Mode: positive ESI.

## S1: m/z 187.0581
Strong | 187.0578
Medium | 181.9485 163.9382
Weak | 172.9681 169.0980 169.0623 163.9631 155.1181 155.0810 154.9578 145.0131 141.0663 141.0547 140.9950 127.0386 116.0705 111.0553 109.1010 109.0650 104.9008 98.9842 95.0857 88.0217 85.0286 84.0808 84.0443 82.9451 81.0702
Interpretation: Low-mass fragments fit 141.0663 C6H9N2O2+, 127.0386 C6H7O3+. No confident formula. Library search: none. Eluted at 0.7 min.

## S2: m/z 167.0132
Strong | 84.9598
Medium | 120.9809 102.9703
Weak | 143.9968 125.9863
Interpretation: Likely inorganic or metal-containing ion. Eluted at 0.7 min.

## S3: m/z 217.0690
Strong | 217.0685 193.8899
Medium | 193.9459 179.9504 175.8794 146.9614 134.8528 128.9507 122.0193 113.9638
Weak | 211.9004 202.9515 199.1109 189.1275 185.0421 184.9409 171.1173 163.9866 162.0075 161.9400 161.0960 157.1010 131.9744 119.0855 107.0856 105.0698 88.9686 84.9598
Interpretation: Neutral losses: CH4O to 185.0421. Low-mass fragments fit 157.1010 C12H13+. No confident formula. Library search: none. Eluted at 0.8 min.

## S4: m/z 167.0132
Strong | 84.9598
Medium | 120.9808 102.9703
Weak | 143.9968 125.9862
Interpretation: Likely inorganic or metal-containing ion. Eluted at 0.8 min.

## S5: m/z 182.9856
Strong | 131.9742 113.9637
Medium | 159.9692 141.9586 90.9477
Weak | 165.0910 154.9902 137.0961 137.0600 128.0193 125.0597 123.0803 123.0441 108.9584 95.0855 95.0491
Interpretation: Likely iron adduct ion: FeC5H7N2O2+. This scan alone may not settle the call. Eluted at 0.8 min.

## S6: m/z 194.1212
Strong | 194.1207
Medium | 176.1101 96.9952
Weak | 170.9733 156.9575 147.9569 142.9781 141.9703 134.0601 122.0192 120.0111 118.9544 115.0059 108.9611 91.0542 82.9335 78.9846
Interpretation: Neutral losses: H2O to 176.1101. No confident formula. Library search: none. Eluted at 0.8 min.

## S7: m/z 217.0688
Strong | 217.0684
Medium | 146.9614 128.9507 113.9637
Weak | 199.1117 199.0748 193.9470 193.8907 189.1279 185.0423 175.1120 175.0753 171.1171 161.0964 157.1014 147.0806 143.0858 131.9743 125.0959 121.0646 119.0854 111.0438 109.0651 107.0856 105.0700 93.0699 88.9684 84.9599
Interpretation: Ion formula probably C7H14NaO6+. This ion alone may not settle the call. Eluted at 0.8 min.

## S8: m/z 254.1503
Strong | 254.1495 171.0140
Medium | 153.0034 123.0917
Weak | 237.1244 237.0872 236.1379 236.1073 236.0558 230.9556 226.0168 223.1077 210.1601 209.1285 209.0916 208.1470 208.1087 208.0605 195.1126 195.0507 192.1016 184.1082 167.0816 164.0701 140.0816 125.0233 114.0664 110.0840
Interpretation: Composition C12H20N3O3+; not identified further. This scan alone may not settle the call. Eluted at 1.0 min.

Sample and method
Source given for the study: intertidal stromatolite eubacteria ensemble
Instrument: Q Exactive
Material: pool water (dissolved organic matter)
Setting: stromatolite barrage pool
Method: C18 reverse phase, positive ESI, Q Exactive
Site: S4
Study: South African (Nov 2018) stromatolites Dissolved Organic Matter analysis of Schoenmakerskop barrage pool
